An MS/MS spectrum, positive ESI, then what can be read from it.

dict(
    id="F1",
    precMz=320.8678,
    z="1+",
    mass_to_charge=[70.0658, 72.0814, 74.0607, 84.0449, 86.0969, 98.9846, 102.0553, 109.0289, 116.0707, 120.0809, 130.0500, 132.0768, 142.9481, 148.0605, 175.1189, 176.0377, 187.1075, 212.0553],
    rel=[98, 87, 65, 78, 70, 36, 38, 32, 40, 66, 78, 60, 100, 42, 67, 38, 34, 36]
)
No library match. Formula: undetermined. Fragments with one fitting formula: 120.0809 C8H10N+, 116.0707 C5H10NO2+, 109.0289 C6H5O2+, 102.0553 C4H8NO2+, 86.0969 C5H12N+, 84.0449 C4H6NO+. Commonly read as 120.0809 (phenylalanine immonium), 86.0969 (leucine or isoleucine immonium), 84.0449 (glutamate or glutamine fragment), though other structures fit. RT = 15 s

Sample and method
Species: Homo sapiens
Acquired on: Q Exactive
Study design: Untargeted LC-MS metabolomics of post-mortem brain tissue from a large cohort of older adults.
Sample: material: brain tissue
Title: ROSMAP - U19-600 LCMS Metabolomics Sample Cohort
